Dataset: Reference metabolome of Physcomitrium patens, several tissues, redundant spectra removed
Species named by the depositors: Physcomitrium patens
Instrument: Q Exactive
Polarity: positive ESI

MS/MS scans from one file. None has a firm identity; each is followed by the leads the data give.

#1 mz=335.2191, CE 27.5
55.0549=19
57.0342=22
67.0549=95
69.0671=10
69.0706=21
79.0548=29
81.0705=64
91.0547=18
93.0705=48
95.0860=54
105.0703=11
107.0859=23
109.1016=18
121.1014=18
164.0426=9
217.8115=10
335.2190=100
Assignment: Ion C18H32NaO4+, likely [M+Na]+ of C18H32O4; structure open.
Annotated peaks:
  335.2190: C18H32NaO4+ precursor
  121.1014: C9H13+
  109.1016: C8H13+
  107.0859: C8H11+
  105.0703: C8H9+
  95.0860: C7H11+
  93.0705: C7H9+
  91.0547: C7H7+
  81.0705: C6H9+
  79.0548: C6H7+
  69.0706: C5H9+
  67.0549: C5H7+
  57.0342: C3H5O+
  55.0549: C4H7+

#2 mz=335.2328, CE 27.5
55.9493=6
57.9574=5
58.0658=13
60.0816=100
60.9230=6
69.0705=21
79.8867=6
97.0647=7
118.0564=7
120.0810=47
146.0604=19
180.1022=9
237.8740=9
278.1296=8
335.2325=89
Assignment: Ion C19H31N2O3+, likely [M+H]+ of C19H30N2O3; structure open.
Annotated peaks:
  335.2325: C19H31N2O3+ precursor
  180.1022: C10H14NO2+ (C9H17NO lost)
  146.0604: C9H8NO+ (C10H23NO2 lost)
  120.0810: C8H10N+
  97.0647: C6H9O+
  69.0705: C5H9+
  60.0816: C3H10N+
  58.0658: C3H8N+

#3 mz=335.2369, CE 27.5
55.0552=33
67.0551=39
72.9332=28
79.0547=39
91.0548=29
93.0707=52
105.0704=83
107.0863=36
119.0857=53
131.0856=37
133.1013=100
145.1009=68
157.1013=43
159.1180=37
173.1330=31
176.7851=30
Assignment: Best ion formula, uncertain: C24H31O+.
Annotated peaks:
  173.1330: C13H17+ (C11H14O lost)
  159.1180: C12H15+ (C12H16O lost)
  157.1013: C12H13+ (C12H18O lost)
  145.1009: C11H13+ (C13H18O lost)
  133.1013: C10H13+
  131.0856: C10H11+
  119.0857: C9H11+
  107.0863: C8H11+
  105.0704: C8H9+
  93.0707: C7H9+
  91.0548: C7H7+
  79.0547: C6H7+
  67.0551: C5H7+
  55.0552: C4H7+

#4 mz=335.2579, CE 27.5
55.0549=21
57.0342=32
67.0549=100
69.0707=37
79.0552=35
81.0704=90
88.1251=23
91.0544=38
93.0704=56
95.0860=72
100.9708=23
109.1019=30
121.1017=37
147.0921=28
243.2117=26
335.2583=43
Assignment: Likely the lipid MG 18:3 (C21H36O4, [M+H-H2O]+).
Annotated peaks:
  335.2583: C21H35O3+ precursor
  243.2117: C18H27+ (C3H8O3 lost)
  121.1017: C9H13+
  109.1019: C8H13+
  95.0860: C7H11+
  93.0704: C7H9+
  91.0544: C7H7+
  81.0704: C6H9+
  79.0552: C6H7+
  69.0707: C5H9+
  67.0549: C5H7+
  57.0342: C3H5O+
  55.0549: C4H7+

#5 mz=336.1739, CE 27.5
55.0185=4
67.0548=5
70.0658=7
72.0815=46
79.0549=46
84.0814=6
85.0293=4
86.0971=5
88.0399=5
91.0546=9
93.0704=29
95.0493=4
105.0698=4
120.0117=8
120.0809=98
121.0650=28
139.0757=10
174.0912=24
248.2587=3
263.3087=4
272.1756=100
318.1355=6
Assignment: Best ion formula, uncertain: C17H26N3O2S+.
Annotated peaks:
  272.1756: C16H22N3O+ (CH4OS lost)
  174.0912: C11H12NO+ (C6H14N2OS lost)
  139.0757: C8H11O2+ (C9H15N3S lost)
  121.0650: C8H9O+
  120.0809: C8H10N+
  120.0117: C3H6NO2S+
  95.0493: C6H7O+
  93.0704: C7H9+
  91.0546: C7H7+
  88.0399: C3H6NO2+
  86.0971: C5H12N+
  85.0293: C4H5O2+
  84.0814: C5H10N+
  79.0549: C6H7+
  72.0815: C4H10N+
  70.0658: C4H8N+
  67.0548: C5H7+

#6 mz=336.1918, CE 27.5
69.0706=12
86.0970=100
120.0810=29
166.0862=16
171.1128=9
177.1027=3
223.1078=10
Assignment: [M+H]+ of C17H25N3O4; a weak lead is Ile-Gly-Phe, CCC(C)C(N)C(=O)NCC(=O)NC(Cc1ccccc1)C(=O)O or something close to it. Class: Polypeptides.
Structure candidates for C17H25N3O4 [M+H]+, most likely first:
  Ile-Gly-Phe, CCC(C)C(N)C(=O)NCC(=O)NC(Cc1ccccc1)C(=O)O: 0.60
  Leu-Gly-Phe, CC(C)CC(N)C(=O)NCC(=O)NC(Cc1ccccc1)C(=O)O: 0.15
  something else: 0.25
Annotated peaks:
  223.1078: C11H15N2O3+ (C6H11NO lost)
  171.1128: C8H15N2O2+ (C9H11NO2 lost)
  166.0862: C9H12NO2+ (C8H14N2O2 lost)
  120.0810: C8H10N+
  86.0970: C5H12N+
  69.0706: C5H9+

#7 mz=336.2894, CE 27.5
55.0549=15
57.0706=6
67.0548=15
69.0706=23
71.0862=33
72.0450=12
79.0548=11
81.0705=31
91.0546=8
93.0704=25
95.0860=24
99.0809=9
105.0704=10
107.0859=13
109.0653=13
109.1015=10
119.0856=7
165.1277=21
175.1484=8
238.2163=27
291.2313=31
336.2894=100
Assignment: Losses from the precursor: C2H7N to 291.2313. Fragments with one fitting formula: 165.1277 C11H17O+, 119.0856 C9H11+, 109.1015 C8H13+, 109.0653 C7H9O+, 107.0859 C8H11+, 105.0704 C8H9+, 99.0809 C6H11O+, 95.0860 C7H11+, 93.0704 C7H9+, 91.0546 C7H7+, 81.0705 C6H9+, 79.0548 C6H7+, 72.0450 C3H6NO+, 71.0862 C5H11+, 67.0548 C5H7+. Possible markers: 91.0546 (benzyl or tropylium).

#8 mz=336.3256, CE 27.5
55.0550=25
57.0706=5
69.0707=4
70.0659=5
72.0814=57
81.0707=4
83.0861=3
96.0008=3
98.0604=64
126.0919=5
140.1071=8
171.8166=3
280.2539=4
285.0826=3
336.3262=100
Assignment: Ion C22H42NO+, likely [M+H]+ of C22H41NO; structure open. Class: Pyrrolidines.
Annotated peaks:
  336.3262: C22H42NO+ precursor
  140.1071: C8H14NO+ (C14H28 lost)
  126.0919: C7H12NO+
  98.0604: C5H8NO+
  83.0861: C6H11+
  81.0707: C6H9+
  72.0814: C4H10N+
  70.0659: C4H8N+
  69.0707: C5H9+
  57.0706: C4H9+
  55.0550: C4H7+

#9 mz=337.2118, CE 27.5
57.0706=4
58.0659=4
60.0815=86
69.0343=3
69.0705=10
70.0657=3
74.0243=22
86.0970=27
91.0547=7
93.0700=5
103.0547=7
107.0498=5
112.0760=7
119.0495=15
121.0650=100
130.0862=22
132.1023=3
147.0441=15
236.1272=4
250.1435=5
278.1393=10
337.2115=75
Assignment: Best ion formula, uncertain: C18H29N2O4+.
Annotated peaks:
  337.2115: C18H29N2O4+ precursor
  278.1393: C15H20NO4+ (C3H9N lost)
  250.1435: C14H20NO3+ (C4H9NO lost)
  147.0441: C9H7O2+ (C9H22N2O2 lost)
  130.0862: C6H12NO2+
  121.0650: C8H9O+
  119.0495: C8H7O+
  112.0760: C6H10NO+
  107.0498: C7H7O+
  103.0547: C8H7+
  93.0700: C7H9+
  91.0547: C7H7+
  86.0970: C5H12N+
  74.0243: C2H4NO2+
  69.0705: C5H9+
  60.0815: C3H10N+
  57.0706: C4H9+

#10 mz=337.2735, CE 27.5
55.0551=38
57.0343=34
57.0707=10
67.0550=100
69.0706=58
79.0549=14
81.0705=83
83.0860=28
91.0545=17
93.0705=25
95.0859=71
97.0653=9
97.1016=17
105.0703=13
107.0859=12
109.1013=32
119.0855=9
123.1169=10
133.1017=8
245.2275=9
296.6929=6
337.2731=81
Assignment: Tentatively the lipid MG 18:2 (C21H38O4, [M+H-H2O]+).
Annotated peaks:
  337.2731: C21H37O3+ precursor
  245.2275: C18H29+ (C3H8O3 lost)
  133.1017: C10H13+
  123.1169: C9H15+
  119.0855: C9H11+
  109.1013: C8H13+
  107.0859: C8H11+
  105.0703: C8H9+
  97.1016: C7H13+
  97.0653: C6H9O+
  95.0859: C7H11+
  93.0705: C7H9+
  91.0545: C7H7+
  83.0860: C6H11+
  81.0705: C6H9+
  79.0549: C6H7+
  69.0706: C5H9+
  67.0550: C5H7+
  57.0707: C4H9+
  57.0343: C3H5O+
  55.0551: C4H7+

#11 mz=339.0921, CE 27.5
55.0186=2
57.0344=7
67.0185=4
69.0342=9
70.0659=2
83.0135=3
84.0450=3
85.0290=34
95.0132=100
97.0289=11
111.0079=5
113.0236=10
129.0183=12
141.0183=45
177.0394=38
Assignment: Likely ascorbyl glucoside, O=C1OC(C(O)CO)C(O)=C1OC1OC(CO)C(O)C(O)C1O or a close isomer (C12H18O11, [M+H]+). Class: Fatty Acyls.
Structure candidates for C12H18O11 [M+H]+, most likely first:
  ascorbyl glucoside, O=C1OC(C(O)CO)C(O)=C1OC1OC(CO)C(O)C(O)C1O: 0.87
  O=C1OC(C(O)CO)C(OC2OC(CO)C(O)C(O)C2O)C1=O: 0.04
  something else: 0.09
Annotated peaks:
  177.0394: C6H9O6+ (C6H10O5 lost)
  141.0183: C6H5O4+ (C6H14O7 lost)
  129.0183: C5H5O4+
  113.0236: C5H5O3+
  111.0079: C5H3O3+
  97.0289: C5H5O2+
  95.0132: C5H3O2+
  85.0290: C4H5O2+
  69.0342: C4H5O+
  57.0344: C3H5O+

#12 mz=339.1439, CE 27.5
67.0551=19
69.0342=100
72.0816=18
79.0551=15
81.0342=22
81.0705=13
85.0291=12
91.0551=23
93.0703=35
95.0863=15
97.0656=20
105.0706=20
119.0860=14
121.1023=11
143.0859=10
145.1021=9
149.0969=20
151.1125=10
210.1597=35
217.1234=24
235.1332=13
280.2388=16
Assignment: Ion C17H23O7+, likely [M+H]+ of C17H22O7; structure open.
Annotated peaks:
  235.1332: C14H19O3+ (C3H4O4 lost)
  217.1234: C14H17O2+ (C3H6O5 lost)
  151.1125: C10H15O+ (C7H8O6 lost)
  149.0969: C10H13O+ (C7H10O6 lost)
  145.1021: C11H13+ (C6H10O7 lost)
  143.0859: C11H11+ (C6H12O7 lost)
  121.1023: C9H13+
  119.0860: C9H11+
  105.0706: C8H9+
  97.0656: C6H9O+
  95.0863: C7H11+
  93.0703: C7H9+
  91.0551: C7H7+
  85.0291: C4H5O2+
  81.0705: C6H9+
  81.0342: C5H5O+
  79.0551: C6H7+
  69.0342: C4H5O+
  67.0551: C5H7+

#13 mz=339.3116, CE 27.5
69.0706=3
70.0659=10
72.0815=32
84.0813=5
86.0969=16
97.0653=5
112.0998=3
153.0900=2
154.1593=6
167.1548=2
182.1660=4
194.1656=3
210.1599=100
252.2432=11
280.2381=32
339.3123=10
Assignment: Best ion formula, uncertain: C19H39N4O+.
Annotated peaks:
  339.3123: C19H39N4O+ precursor
  280.2381: C16H30N3O+ (C3H9N lost)
  252.2432: C15H30N3+ (C4H9NO lost)
  210.1599: C11H20N3O+ (C8H19N lost)
  182.1660: C10H20N3+ (C9H19NO lost)
  154.1593: C10H20N+ (C9H19N3O lost)
  97.0653: C6H9O+
  86.0969: C5H12N+
  84.0813: C5H10N+
  72.0815: C4H10N+
  70.0659: C4H8N+

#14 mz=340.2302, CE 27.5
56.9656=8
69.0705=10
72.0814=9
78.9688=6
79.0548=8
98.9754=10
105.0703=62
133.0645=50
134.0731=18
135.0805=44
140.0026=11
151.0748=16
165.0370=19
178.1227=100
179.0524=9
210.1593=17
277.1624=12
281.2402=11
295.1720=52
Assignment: Ion C19H34NO2S+, likely [M+H]+ of C19H33NO2S; structure open.
Annotated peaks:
  277.1624: C17H25OS+ (C2H9NO lost)
  179.0524: C10H11OS+ (C9H23NO lost)
  178.1227: C11H16NO+ (C8H18OS lost)
  165.0370: C9H9OS+ (C10H25NO lost)
  151.0748: C9H11O2+ (C10H23NS lost)
  135.0805: C9H11O+
  134.0731: C9H10O+•
  133.0645: C9H9O+
  105.0703: C8H9+
  79.0548: C6H7+
  72.0814: C4H10N+
  69.0705: C5H9+

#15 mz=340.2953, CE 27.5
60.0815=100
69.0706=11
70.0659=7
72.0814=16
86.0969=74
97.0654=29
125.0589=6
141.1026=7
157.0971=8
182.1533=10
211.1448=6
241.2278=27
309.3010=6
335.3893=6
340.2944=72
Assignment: Fragments with one fitting formula: 157.0971 C7H13N2O2+, 141.1026 C7H13N2O+, 97.0654 C6H9O+, 86.0969 C5H12N+, 72.0814 C4H10N+. Possible markers: 86.0969 (leucine or isoleucine immonium).

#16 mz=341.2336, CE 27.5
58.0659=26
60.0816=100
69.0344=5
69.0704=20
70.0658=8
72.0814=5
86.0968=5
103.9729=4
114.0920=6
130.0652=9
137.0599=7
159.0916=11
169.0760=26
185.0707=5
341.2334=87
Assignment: Fragments with one fitting formula: 159.0916 C10H11N2+, 130.0652 C9H8N+, 114.0920 C6H12NO+, 70.0658 C4H8N+, 69.0704 C5H9+.

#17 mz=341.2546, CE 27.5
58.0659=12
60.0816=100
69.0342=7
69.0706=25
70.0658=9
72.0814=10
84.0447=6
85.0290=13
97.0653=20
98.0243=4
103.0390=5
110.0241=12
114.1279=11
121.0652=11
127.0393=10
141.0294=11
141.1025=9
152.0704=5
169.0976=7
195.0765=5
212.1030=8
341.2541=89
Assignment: Fragments with one fitting formula: 169.0976 C8H13N2O2+, 141.1025 C7H13N2O+, 141.0294 C5H5N2O3+, 127.0393 C6H7O3+, 121.0652 C8H9O+, 114.1279 C7H16N+, 110.0241 C5H4NO2+, 97.0653 C6H9O+, 85.0290 C4H5O2+, 84.0447 C4H6NO+, 72.0814 C4H10N+, 69.0342 C4H5O+.

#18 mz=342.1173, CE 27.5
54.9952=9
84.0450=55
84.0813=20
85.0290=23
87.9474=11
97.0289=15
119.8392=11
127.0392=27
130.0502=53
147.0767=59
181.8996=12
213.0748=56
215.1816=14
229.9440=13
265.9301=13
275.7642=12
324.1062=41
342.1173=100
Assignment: Ranked ion formulas (unconfirmed): C14H17N5NaO4+ (score 0.14, explains 59%). Losses from the precursor: C5H7NO3 to 213.0748. Fragments with one fitting formula: 147.0767 C5H11N2O3+, 130.0502 C5H8NO3+, 127.0392 C6H7O3+, 97.0289 C5H5O2+, 85.0290 C4H5O2+, 84.0813 C5H10N+, 84.0450 C4H6NO+. Possible markers: 84.0813 (lysine or pipecolate immonium), 84.0450 (glutamate or glutamine fragment).

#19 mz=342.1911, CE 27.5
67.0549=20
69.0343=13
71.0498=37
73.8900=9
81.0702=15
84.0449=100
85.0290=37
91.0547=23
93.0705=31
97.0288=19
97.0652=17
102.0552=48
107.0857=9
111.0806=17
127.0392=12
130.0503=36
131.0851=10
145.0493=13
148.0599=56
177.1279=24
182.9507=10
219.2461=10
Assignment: Ion C17H28NO6+, likely [M+H]+ of C17H27NO6; structure open. Class: Carboxylic acids and derivatives.
Annotated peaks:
  177.1279: C12H17O+ (C5H11NO5 lost)
  148.0599: C5H10NO4+ (C12H18O2 lost)
  145.0493: C6H9O4+ (C11H19NO2 lost)
  131.0851: C10H11+
  130.0503: C5H8NO3+
  127.0392: C6H7O3+
  111.0806: C7H11O+
  107.0857: C8H11+
  102.0552: C4H8NO2+
  97.0652: C6H9O+
  97.0288: C5H5O2+
  93.0705: C7H9+
  91.0547: C7H7+
  85.0290: C4H5O2+
  84.0449: C4H6NO+
  81.0702: C6H9+
  71.0498: C4H7O+
  69.0343: C4H5O+
  67.0549: C5H7+

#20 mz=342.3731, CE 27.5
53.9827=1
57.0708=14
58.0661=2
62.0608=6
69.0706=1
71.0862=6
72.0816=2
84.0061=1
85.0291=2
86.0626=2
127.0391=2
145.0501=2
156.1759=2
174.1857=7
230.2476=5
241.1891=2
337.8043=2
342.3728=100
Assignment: Fragments with one fitting formula: 174.1857 C10H24NO+, 127.0391 C6H7O3+, 71.0862 C5H11+.

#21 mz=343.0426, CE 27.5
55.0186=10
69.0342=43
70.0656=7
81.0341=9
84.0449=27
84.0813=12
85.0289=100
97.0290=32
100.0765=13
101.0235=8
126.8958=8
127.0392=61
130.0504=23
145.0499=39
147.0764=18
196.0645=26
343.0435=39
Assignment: Fragments with one fitting formula: 147.0764 C5H11N2O3+, 145.0499 C6H9O4+, 130.0504 C5H8NO3+, 127.0392 C6H7O3+, 101.0235 C4H5O3+, 97.0290 C5H5O2+, 85.0289 C4H5O2+, 84.0813 C5H10N+, 84.0449 C4H6NO+, 81.0341 C5H5O+, 70.0656 C4H8N+. Possible markers: 84.0449 (glutamate or glutamine fragment).

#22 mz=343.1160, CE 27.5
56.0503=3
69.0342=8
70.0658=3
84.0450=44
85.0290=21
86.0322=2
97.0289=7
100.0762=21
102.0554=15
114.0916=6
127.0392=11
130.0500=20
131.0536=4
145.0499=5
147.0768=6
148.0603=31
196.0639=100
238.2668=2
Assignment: Fragments with one fitting formula: 147.0768 C5H11N2O3+, 145.0499 C6H9O4+, 130.0500 C5H8NO3+, 127.0392 C6H7O3+, 114.0916 C6H12NO+, 102.0554 C4H8NO2+, 100.0762 C5H10NO+, 97.0289 C5H5O2+, 85.0290 C4H5O2+, 84.0450 C4H6NO+. Possible markers: 84.0450 (glutamate or glutamine fragment).
